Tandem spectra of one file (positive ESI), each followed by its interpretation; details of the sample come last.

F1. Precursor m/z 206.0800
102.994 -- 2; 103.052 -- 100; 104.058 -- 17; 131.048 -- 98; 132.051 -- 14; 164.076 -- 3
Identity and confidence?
Ion formula probably C11H12NO3+. May be an in-source fragment. Some main peaks are unassigned, so the spectrum may be mixed. Observed at 194 s.

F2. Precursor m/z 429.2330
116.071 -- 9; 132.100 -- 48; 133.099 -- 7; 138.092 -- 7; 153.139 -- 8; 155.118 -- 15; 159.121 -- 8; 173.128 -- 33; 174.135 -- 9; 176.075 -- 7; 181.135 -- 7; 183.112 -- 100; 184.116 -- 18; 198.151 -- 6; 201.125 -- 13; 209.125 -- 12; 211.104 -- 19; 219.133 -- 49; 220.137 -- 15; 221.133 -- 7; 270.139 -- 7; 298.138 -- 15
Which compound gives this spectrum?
Ion formula probably C19H33N4O7+. Observed at 192 s.
Peak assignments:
- 138.092 C8H12NO+
- 155.118 C8H15N2O+
- 173.128 C8H17N2O2+
- 183.112 C9H15N2O2+
- 211.104 C5H15N4O5+
- 219.133 C9H19N2O4+
- 221.133 C17H17+
- 298.138 C13H20N3O5+ (loss of C6H13NO2)

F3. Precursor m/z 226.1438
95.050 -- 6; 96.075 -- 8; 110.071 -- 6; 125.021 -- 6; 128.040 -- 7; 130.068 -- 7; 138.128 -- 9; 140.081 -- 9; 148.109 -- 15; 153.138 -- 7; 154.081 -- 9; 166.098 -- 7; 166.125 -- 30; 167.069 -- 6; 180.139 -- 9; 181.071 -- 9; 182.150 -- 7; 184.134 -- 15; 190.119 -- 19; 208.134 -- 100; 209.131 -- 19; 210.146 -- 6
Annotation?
Ion formula probably C12H20NO3+. Observed at 191 s.
Peak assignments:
- 95.050 C6H7O+ (loss of C6H13NO2)
- 125.021 C6H5O3+ (loss of C6H15N)
- 138.128 C9H16N+ (loss of C3H4O3)
- 167.069 C9H11O3+ (loss of C3H9N)
- 184.134 C10H18NO2+ (loss of C2H2O)
- 208.134 C12H18NO2+ (loss of H2O)

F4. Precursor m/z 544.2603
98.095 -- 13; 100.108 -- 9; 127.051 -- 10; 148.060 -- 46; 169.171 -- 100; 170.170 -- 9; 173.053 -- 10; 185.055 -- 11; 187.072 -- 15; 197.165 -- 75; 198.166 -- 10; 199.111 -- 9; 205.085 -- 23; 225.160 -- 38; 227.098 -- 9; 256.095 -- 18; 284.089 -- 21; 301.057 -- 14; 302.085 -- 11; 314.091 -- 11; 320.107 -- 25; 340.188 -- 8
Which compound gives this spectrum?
Low-mass fragments fit 173.053 C6H9N2O4+, 98.095 C6H12N+. Observed at 156 s.

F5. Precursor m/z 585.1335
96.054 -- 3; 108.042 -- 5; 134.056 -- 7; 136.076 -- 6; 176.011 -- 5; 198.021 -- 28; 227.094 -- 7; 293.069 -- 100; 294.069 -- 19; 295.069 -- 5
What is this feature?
The ion at 293.069 would be the monomer if this is a proton-bound dimer. Observed at 144 s.

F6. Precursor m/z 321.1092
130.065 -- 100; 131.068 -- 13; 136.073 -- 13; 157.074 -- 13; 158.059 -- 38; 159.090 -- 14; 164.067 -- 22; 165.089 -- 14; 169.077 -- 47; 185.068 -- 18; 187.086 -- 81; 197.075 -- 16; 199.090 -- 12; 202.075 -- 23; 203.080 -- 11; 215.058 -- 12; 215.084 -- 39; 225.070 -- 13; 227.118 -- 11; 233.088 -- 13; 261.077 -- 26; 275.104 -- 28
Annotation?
Mass differences fit CH2O2 to 275.104. Low-mass fragments fit 130.065 C9H8N+. Often a marker: 130.065 (indole methylene); isomers are possible. Observed at 173 s.

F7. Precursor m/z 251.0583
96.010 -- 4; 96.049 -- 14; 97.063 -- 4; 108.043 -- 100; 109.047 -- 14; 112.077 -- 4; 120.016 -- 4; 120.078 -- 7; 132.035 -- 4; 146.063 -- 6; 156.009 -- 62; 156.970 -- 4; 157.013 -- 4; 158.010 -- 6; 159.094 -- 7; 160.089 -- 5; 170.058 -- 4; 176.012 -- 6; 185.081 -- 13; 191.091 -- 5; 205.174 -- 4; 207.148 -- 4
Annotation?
[M+H]+ of C10H10N4O2S; best candidate, uncertain: Sulfadiazine, Nc1ccc(S(=O)(=O)Nc2ncccn2)cc1. Class: Benzene and substituted derivatives. Observed at 74 s.
Possible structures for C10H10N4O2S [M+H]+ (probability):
- Sulfadiazine, Nc1ccc(S(=O)(=O)Nc2ncccn2)cc1: 0.68
- 4-amino-N-pyrazin-2-ylbenzenesulfonamide, Nc1ccc(S(=O)(=O)Nc2cnccn2)cc1: 0.13
- other: 0.19
Peak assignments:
- 185.081 C10H9N4+ (loss of H2O2S)
- 191.091 C9H11N4O+ (loss of COS)

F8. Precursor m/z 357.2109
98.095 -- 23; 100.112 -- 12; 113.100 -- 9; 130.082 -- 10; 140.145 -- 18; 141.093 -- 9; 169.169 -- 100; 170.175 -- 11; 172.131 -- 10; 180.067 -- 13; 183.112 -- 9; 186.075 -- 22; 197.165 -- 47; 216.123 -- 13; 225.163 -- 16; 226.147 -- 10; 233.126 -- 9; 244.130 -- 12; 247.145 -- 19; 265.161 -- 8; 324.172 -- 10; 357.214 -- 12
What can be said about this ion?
Low-mass fragments fit 169.169 C10H21N2+, 100.112 C6H14N+, 98.095 C6H12N+. Observed at 191 s.

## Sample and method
Source given for the study: animalia
Instrument: maXis
Preparation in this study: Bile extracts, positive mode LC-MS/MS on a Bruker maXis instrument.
Method: positive mode LC-MS/MS, maXis
Material: bile
Study: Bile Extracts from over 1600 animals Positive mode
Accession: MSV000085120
